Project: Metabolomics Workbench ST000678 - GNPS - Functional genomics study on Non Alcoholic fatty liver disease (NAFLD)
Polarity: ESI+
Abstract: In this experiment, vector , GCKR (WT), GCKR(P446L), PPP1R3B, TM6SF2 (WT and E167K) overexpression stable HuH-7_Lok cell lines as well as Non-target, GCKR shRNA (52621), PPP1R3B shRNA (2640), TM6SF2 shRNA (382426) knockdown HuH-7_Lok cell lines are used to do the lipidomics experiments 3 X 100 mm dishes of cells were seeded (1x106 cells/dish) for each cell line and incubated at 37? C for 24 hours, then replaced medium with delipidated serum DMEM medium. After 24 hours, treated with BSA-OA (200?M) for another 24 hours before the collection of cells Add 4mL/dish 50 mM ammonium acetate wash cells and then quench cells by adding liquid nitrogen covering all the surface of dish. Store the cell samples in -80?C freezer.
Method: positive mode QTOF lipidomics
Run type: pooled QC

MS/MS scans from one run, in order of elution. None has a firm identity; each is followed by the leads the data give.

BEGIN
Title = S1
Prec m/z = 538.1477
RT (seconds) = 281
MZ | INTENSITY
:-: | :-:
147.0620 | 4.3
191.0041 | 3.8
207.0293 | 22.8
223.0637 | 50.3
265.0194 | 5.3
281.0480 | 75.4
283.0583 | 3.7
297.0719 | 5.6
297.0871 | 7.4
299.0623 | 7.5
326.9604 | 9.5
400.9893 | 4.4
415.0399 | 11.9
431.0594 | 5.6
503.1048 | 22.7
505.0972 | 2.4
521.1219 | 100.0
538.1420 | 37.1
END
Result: Reads as siloxane background ion.

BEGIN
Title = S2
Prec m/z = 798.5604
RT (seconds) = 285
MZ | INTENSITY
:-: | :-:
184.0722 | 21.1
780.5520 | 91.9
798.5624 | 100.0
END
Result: A weak lead: PC 36:4;O, C44H80NO9P, [M+H]+.
Peak formulas, by exact mass: 798.5624 C44H81NO9P+ (precursor); 780.5520 C44H79NO8P+; 184.0722 C5H15NO4P+

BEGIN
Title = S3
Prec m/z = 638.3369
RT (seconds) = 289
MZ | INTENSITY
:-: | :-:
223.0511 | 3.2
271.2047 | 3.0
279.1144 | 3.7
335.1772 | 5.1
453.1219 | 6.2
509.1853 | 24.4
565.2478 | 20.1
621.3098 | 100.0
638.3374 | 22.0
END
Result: Tentative composition C33H54NO7P2+.
Peak formulas, by exact mass: 638.3374 C33H54NO7P2+ (precursor); 621.3098 C33H51O7P2+; 565.2478 C29H43O7P2+; 509.1853 C25H35O7P2+; 453.1219 C21H27O7P2+
Ranked candidates for C33H50O7P2 [M+NH4]+: CC(C)(C)c1ccc(OP2OCC3(CO2)COP(=O)(Oc2ccc(C(C)(C)C)cc2C(C)(C)C)OC3)c(C(C)(C)C)c1 (39%); other (61%)

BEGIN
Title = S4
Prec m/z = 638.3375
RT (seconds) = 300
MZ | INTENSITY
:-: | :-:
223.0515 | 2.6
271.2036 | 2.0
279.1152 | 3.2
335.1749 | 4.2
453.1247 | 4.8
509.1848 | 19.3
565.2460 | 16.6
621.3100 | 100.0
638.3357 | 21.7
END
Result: Tentative composition C33H54NO7P2+.
Peak formulas, by exact mass: 638.3357 C33H54NO7P2+ (precursor); 621.3100 C33H51O7P2+; 565.2460 C29H43O7P2+; 509.1848 C25H35O7P2+; 453.1247 C21H27O7P2+
Ranked candidates for C33H50O7P2 [M+NH4]+: CC(C)(C)c1ccc(OP2OCC3(CO2)COP(=O)(Oc2ccc(C(C)(C)C)cc2C(C)(C)C)OC3)c(C(C)(C)C)c1 (39%); other (61%)

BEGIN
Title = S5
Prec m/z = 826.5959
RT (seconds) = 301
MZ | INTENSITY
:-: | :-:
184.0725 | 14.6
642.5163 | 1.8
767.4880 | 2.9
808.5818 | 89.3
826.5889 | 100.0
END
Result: A weak lead: PC 38:4;O, C46H84NO9P, [M+H]+. A better scan would help confirm this.
Peak formulas, by exact mass: 826.5889 C46H85NO9P+ (precursor); 808.5818 C46H83NO8P+; 184.0725 C5H15NO4P+

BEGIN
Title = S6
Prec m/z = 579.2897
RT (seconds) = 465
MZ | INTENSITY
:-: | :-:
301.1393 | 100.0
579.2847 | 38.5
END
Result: Tentative composition C32H44NaO8+. A better scan would help confirm this.
Peak formulas, by exact mass: 301.1393 C16H22NaO4+

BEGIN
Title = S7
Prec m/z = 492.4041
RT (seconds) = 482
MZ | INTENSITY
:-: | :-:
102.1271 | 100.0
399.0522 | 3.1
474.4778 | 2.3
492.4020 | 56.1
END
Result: Tentative composition C30H54NO4+.
Peak formulas, by exact mass: 492.4020 C30H54NO4+ (precursor); 102.1271 C6H16N+

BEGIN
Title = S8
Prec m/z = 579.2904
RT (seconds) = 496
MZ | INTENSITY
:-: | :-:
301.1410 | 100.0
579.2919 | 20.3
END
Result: Tentative composition C32H44NaO8+. A better scan would help confirm this.
Peak formulas, by exact mass: 579.2919 C32H44NaO8+ (precursor); 301.1410 C16H22NaO4+

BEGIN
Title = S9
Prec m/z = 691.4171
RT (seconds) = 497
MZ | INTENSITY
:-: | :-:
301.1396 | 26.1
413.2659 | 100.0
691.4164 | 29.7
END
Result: Tentative composition C40H60NaO8+. A better scan would help confirm this.
Peak formulas, by exact mass: 691.4164 C40H60NaO8+ (precursor); 301.1396 C16H22NaO4+
Ranked candidates for C40H60O8 [M+Na]+: CCC(C)C(=O)c1c(O)c(CC=C(C)C)c(O)c(C(CCCCC(C)C)c2c(O)c(CC=C(C)C)c(O)c(C(O)C(C)CC)c2O)c1O (in silico) (11%); other (89%)

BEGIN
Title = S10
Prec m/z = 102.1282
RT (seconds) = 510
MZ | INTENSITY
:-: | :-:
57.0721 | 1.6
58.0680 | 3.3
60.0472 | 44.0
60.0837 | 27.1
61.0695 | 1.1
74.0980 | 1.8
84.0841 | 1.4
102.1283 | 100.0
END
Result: Tentative composition C6H16N+.

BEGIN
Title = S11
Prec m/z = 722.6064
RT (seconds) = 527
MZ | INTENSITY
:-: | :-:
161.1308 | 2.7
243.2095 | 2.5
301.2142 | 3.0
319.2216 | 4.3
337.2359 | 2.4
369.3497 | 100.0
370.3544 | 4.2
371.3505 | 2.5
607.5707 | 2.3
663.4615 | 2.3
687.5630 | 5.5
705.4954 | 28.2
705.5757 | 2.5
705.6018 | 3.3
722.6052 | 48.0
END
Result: Likely the lipid CE 20:4;O2 (C47H76O4, [M+NH4]+).
Peak formulas, by exact mass: 722.6052 C47H80NO4+ (precursor); 369.3497 C27H45+

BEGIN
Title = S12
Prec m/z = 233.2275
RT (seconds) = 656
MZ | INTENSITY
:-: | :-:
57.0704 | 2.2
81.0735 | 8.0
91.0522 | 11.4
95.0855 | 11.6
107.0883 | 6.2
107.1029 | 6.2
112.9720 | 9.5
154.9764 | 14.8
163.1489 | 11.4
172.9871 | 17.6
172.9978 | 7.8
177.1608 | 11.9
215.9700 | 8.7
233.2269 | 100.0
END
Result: Low-mass fragments fit 163.1489 C12H19+, 95.0855 C7H11+, 57.0704 C4H9+.

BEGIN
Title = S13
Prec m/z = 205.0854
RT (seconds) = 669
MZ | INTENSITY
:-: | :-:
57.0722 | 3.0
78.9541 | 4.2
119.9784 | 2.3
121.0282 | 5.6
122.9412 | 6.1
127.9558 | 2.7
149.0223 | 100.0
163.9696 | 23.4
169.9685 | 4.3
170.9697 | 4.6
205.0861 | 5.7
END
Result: Likely Monobutyl phthalate, CCCCOC(=O)c1ccccc1C(=O)O or a close isomer (C12H14O4, [M+H-H2O]+).
Peak formulas, by exact mass: 205.0861 C12H13O3+ (precursor); 149.0223 C8H5O3+; 121.0282 C7H5O2+
Ranked candidates for C12H14O4 [M+H-H2O]+: Monobutyl phthalate, CCCCOC(=O)c1ccccc1C(=O)O (39%); other (61%)

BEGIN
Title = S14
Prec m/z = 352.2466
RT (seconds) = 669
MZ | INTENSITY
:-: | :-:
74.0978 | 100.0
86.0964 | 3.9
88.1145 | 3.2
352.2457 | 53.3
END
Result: Ion formula C20H34NO4+; adduct and structure open. A better scan would help confirm this.

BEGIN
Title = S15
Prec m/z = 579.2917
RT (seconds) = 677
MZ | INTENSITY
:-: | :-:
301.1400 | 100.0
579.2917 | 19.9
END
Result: Ion formula C32H44NaO8+; adduct and structure open. A better scan would help confirm this.
Peak formulas, by exact mass: 579.2917 C32H44NaO8+ (precursor); 301.1400 C16H22NaO4+

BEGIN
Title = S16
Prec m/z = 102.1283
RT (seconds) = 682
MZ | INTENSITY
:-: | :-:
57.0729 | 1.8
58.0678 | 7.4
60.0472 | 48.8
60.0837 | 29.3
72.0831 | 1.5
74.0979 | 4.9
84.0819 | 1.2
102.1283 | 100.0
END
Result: Tentative composition C6H16N+.

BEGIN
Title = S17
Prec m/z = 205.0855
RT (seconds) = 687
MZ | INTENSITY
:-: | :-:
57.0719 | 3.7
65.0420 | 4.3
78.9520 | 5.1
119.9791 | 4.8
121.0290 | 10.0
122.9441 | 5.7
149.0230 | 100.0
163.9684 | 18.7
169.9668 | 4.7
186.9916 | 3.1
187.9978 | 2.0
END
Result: Likely Monobutyl phthalate, CCCCOC(=O)c1ccccc1C(=O)O or a close isomer (C12H14O4, [M+H-H2O]+).
Peak formulas, by exact mass: 149.0230 C8H5O3+; 121.0290 C7H5O2+
Ranked candidates for C12H14O4 [M+H-H2O]+: Monobutyl phthalate, CCCCOC(=O)c1ccccc1C(=O)O (39%); other (61%)
